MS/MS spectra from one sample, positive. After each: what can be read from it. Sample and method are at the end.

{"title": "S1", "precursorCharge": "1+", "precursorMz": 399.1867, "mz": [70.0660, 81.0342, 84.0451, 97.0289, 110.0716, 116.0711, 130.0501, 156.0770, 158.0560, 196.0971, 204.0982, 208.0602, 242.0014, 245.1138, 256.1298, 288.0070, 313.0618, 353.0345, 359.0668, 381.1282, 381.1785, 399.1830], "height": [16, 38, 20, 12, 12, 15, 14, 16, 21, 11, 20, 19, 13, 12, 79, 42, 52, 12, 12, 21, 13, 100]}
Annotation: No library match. Formula: undetermined. Losses from the precursor: H2O to 381.1785. Small ions: 156.0770 C6H10N3O2+, 130.0501 C5H8NO3+, 116.0711 C5H10NO2+, 110.0716 C5H8N3+, 97.0289 C5H5O2+, 84.0451 C4H6NO+, 81.0342 C5H5O+, 70.0660 C4H8N+. Eluted at 3.0 min.

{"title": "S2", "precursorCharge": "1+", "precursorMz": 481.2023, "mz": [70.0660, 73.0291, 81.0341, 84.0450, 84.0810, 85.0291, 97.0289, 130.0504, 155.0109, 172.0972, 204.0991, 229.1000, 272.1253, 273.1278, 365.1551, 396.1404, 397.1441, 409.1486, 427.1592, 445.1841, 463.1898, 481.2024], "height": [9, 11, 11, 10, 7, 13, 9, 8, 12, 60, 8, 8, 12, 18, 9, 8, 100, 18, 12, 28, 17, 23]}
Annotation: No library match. Formula: undetermined. Losses from the precursor: 2 H2O to 445.1841. Small ions: 172.0972 C8H14NO3+, 130.0504 C5H8NO3+, 97.0289 C5H5O2+, 85.0291 C4H5O2+, 84.0810 C5H10N+, 84.0450 C4H6NO+, 81.0341 C5H5O+, 73.0291 C3H5O2+. Eluted at 3.0 min.

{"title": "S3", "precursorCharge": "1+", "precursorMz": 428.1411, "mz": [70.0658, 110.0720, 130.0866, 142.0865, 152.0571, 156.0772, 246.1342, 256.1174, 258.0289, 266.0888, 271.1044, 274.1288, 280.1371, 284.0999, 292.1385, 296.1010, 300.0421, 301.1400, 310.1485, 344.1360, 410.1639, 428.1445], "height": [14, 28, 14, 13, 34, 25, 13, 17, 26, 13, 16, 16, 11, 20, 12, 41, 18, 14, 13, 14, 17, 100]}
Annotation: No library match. Candidate ion formulas, none certain: C16H22N5O9+ 0.31. Losses from the precursor: C5H8O4 to 296.1010, C6H10O5 to 266.0888. Small ions: 156.0772 C6H10N3O2+, 142.0865 C7H12NO2+, 130.0866 C6H12NO2+, 110.0720 C5H8N3+, 70.0658 C4H8N+. Eluted at 3.0 min.

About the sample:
Source given for the study: cereal vinegar sediment (food)
Instrument: Q Exactive HF-X
Sample: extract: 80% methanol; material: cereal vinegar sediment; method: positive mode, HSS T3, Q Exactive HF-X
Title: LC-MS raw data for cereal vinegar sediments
Keywords: cereal vinegar sediment, LC-MS
Repository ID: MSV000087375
